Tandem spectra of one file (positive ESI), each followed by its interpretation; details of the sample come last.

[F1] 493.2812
strong (>30%): 265.086 [C17H13O3+] 493.280 [C28H37N4O4+ (precursor)]
medium (5-30%): 119.048 [C8H7O+] 120.057 155.117 [C8H15N2O+] 229.201 [C11H25N4O+] 251.070 [C16H11O3+] 266.090 450.240 464.255 [C27H34N3O4+ (loss of CH3N)]
-> [M+H]+ of C28H36N4O4; a weak lead is O=C1C2c3cc(ccc3OC2c2ccc(O)cc2)C2CC(O)=NCCCN1CCCCNCCCN2 or something close to it. (p = 0.51). Retention time: 208 s.
Possible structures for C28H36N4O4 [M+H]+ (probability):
- O=C1C2c3cc(ccc3OC2c2ccc(O)cc2)C2CC(O)=NCCCN1CCCCNCCCN2 (0.35)
- O=C1CC2NCCCNCCCCN(CCCN1)C(=O)C=Cc1ccc(O)c(c1)Oc1ccc2cc1 (0.12)
- O=C1CC2NCCCNCCCCN(CCCN1)C(=O)C1c3c(cccc32)OC1c1ccc(O)cc1 (0.11)
- O=C1CC2NCCCCNCCCN(CCCN1)C(=O)C1c3cc2ccc3OC1c1ccc(O)cc1 (0.06)
- other (0.36)

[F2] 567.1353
strong (>30%): 145.027 [C9H5O2+] 177.054 [C10H9O3+]
medium (5-30%): 117.031 146.032 175.039 [C10H7O3+] 178.057 181.048 207.067 219.099
-> Tentative composition C25H27O15+. (p = 0.66). Retention time: 222 s.
Possible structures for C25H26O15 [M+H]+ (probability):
- COc1cc(C=CC(=O)OC(C(=O)O)C(O)C(O)C(OC(=O)c2cc(OC)c(O)c(OC)c2)C(=O)O)ccc1O (in silico) (0.13)
- other (0.87)

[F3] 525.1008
strong (>30%): 255.065 [C15H11O4+] 277.047 [C15H10NaO4+] 481.110 [C23H22NaO10+ (loss of CO2)]
medium (5-30%): 256.069 278.050 439.098 [C21H20NaO9+ (loss of C3H2O3)] 455.067 482.115 525.101 [C24H22NaO12+ (precursor)]
weak (<5%): 483.117
-> Likely Malonyldaidzin, O=C(O)CC(=O)OCC1OC(Oc2ccc3c(=O)c(-c4ccc(O)cc4)coc3c2)C(O)C(O)C1O or a close isomer (C24H22O12, [M+Na]+). (p = 0.82). Retention time: 236 s.
Possible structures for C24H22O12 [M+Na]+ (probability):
- Malonyldaidzin, O=C(O)CC(=O)OCC1OC(Oc2ccc3c(=O)c(-c4ccc(O)cc4)coc3c2)C(O)C(O)C1O (0.43)
- O=C(O)CC(=O)OCC1OC(Oc2cc(O)c3c(=O)c(-c4ccccc4)coc3c2)C(O)C(O)C1O (0.07)
- other (0.50)

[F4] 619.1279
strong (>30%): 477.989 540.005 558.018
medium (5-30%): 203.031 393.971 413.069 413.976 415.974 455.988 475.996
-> Likely inorganic or metal-containing ion. (p = 0.80). Retention time: 220 s.

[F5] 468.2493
strong (>30%): 147.044 [C9H7O2+] 177.054 [C10H9O3+] 204.102 [C12H14NO2+] 234.112 [C13H16NO3+]
medium (5-30%): 145.028 [C9H5O2+] 275.175 [C16H23N2O2+ (loss of C10H11NO3)] 292.202 [C16H26N3O2+ (loss of C10H8O3)] 305.188 [C20H23N3+•] 322.213 [C17H28N3O3+ (loss of C9H6O2)] 468.249 [C26H34N3O5+ (precursor)]
-> [M+H]+ of C26H33N3O5; a weak lead is COc1cc(C=CC(=O)NCCCCN(CCCN)C(=O)C=Cc2ccc(O)cc2)ccc1O or something close to it. (p = 0.53). Retention time: 232 s.
Possible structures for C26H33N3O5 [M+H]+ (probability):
- COc1cc(C=CC(=O)NCCCCN(CCCN)C(=O)C=Cc2ccc(O)cc2)ccc1O (0.12)
- COc1cc(C=CC(=O)NCCCCNCCCNC(=O)C=Cc2ccc(O)cc2)ccc1O (0.11)
- COc1cc(C=CC(=O)N(CCCCN)CCCNC(=O)C=Cc2ccc(O)cc2)ccc1O (0.10)
- COc1cc(C=CC(=O)NCCCNCCCCNC(=O)C=Cc2ccc(O)cc2)ccc1O (0.05)
- other (0.62)

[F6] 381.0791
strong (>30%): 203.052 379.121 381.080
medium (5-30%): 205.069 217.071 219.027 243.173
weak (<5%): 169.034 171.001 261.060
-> Tentative composition C15H18NaO10+. A better scan would help confirm this. Retention time: 15 s.

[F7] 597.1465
strong (>30%): 175.039 [C10H7O3+] 207.065 [C11H11O4+]
medium (5-30%): 119.049 [C8H7O+] 147.044 [C9H7O2+] 176.042 181.050 208.069
weak (<5%): 209.070 255.064 271.064
-> Tentative composition C26H29O16+. (p = 0.79). Retention time: 234 s.

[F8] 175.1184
strong (>30%): 70.065 [C4H8N+ (loss of C2H7N3O2)]
medium (5-30%): 82.064 116.070 [C5H10NO2+ (loss of CH5N3)] 128.071 130.097 [C5H12N3O+ (loss of CH3NO)] 136.931 158.092 [C6H12N3O2+ (loss of NH3)]
weak (<5%): 98.061 114.055 [C5H8NO2+ (loss of CH7N3)] 175.117 [C6H15N4O2+ (precursor)]
-> [M+H]+ of C6H14N4O2, probably Arginine, NC(N)=NCCCC(N)C(=O)O. Likely class: Carboxylic acids and derivatives. (p = 0.84). Retention time: 15 s.
Possible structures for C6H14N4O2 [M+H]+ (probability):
- Arginine, NC(N)=NCCCC(N)C(=O)O (0.84)
- other (0.16)

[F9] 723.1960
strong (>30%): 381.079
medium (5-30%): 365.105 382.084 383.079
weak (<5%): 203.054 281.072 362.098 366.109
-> Tentative formulas, best first: C23H40N4O20P+ (score 0.22, explains 97%). Retention time: 16 s.

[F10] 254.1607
strong (>30%): 195.112 [C10H15N2O2+ (loss of CH5N3)]
medium (5-30%): 98.059 [C5H8NO+ (loss of C6H12N4O)] 125.070 [C6H9N2O+ (loss of C5H11N3O)] 167.117 [C9H15N2O+ (loss of C2H5N3O)] 194.128 [C10H16N3O+ (loss of CH4N2O)] 196.116 254.161 [C11H20N5O2+ (precursor)]
weak (<5%): 70.065 122.095 168.121
-> [M+H]+ of C11H19N5O2; a weak lead is Verpacamide A, NC(N)=NCCCC1NC(=O)C2CCCN2C1=O or something close to it. Likely class: Carboxylic acids and derivatives. (p = 0.68). Retention time: 23 s.
Possible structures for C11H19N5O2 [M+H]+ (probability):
- Verpacamide A, NC(N)=NCCCC1NC(=O)C2CCCN2C1=O (0.68)
- other (0.32)

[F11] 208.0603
strong (>30%): 144.044 [C9H6NO+ (loss of CH2O2 + H2O)] 162.055 [C9H8NO2+ (loss of CH2O2)]
medium (5-30%): 116.050 [C8H6N+ (loss of C2H4O4)] 134.058 145.048 163.059
weak (<5%): 84.959 107.047 148.040
-> Tentative composition C10H10NO4+. The call may need more than this one scan. (p = 0.80). Retention time: 95 s.
Possible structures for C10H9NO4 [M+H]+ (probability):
- 2-(7-hydroxy-2-oxo-1,3-dihydroindol-3-yl)acetic acid, O=C(O)CC1C(=O)Nc2c(O)cccc21 (0.10)
- 2-(6-hydroxy-2-oxo-1,3-dihydroindol-3-yl)acetic acid, O=C(O)CC1C(=O)Nc2cc(O)ccc21 (0.03)
- other (0.87)

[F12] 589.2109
strong (>30%): 427.157 [C18H28NaO10+ (loss of C6H10O5)] 589.210 [C24H38NaO15+ (precursor)]
medium (5-30%): 140.066 203.053 [C6H12NaO6+] 307.060 [C18H11O5+] 428.159
weak (<5%): 255.064 [C15H11O4+] 285.078 409.142 558.013
-> Likely formula C24H38O15 ([M+Na]+, ion C24H38NaO15+). (p = 0.76). Retention time: 217 s.
Possible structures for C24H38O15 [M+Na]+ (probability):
- CC(=CC=CCC(C)C(O)CC(=O)O)C(=O)OCC1OC(OC2(CO)OC(CO)C(O)C2O)C(O)C(O)C1O (0.13)
- other (0.87)

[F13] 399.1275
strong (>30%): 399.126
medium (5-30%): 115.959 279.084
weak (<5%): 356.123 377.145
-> [M+Na]+ of C17H20N4O6: Riboflavin, Cc1cc2nc3c(=O)[nH]c(=O)nc-3n(CC(O)C(O)C(O)CO)c2cc1C. Retention time: 197 s.

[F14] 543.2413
strong (>30%): 543.241 [C24H40NaO12+ (precursor)]
medium (5-30%): 271.060 [C15H11O5+]
weak (<5%): 297.040 309.004 335.093 [C11H20NaO10+]
-> Tentative composition C24H40NaO12+. (p = 0.87). Retention time: 206 s.
Possible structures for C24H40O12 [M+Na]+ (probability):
- CC1=C(C=CC(C)OC2OC(CO)C(O)C(O)C2OC2OCC(O)(CO)C2O)C(C)(C)CC(O)C1O (0.05)
- 3b,6a-Dihydroxy-alpha-ionol 9-[apiosyl-(1->6)-glucoside], CC1=CC(O)CC(C)(C)C1(O)C=CC(C)OC1OC(COC2OCC(O)(CO)C2O)C(O)C(O)C1O (0.04)
- CC(C=CC12OC1(C)CC(O)CC2(C)C)OC1OC(COC2OCC(O)(CO)C2O)C(O)C(O)C1O (0.03)
- other (0.88)

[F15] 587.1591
strong (>30%): 461.126 587.158 [C23H32NaO16+ (precursor)]
medium (5-30%): 329.083 [C12H18NaO9+] 399.125 [C16H24NaO10+ (loss of C7H8O6)] 462.129
weak (<5%): 267.081 401.107 [C17H21O11+ (loss of C6H11NaO5)] 443.115 [C17H24NaO12+ (loss of C6H8O4)] 527.137 [C21H28NaO14+ (loss of C2H4O2)] 558.013
-> [M+Na]+ of C23H32O16; a weak lead is Cc1occc(=O)c1OC1OC(COC(=O)CC(C)(O)CC(=O)O)C(O)C(O)C1OC1OCC(O)(CO)C1O or something close to it. Likely class: Saccharolipids. (p = 0.67). Retention time: 187 s.
Possible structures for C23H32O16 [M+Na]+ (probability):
- Cc1occc(=O)c1OC1OC(COC(=O)CC(C)(O)CC(=O)O)C(O)C(O)C1OC1OCC(O)(CO)C1O (0.67)
- other (0.33)

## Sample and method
Source given for the study: food metagenome
Acquired on: maXis
Preparation in this study: Food powders extracted with ethanol or methanol (10x dilution); C18 reversed-phase UHPLC, Bruker maXis Impact QTOF, positive mode LC-MS/MS.
Extract: methanol
Material: corn-soy-whey blend
Method: C18 RP-UHPLC maXis positive
Dataset: Peanut powders and RUSF
Repository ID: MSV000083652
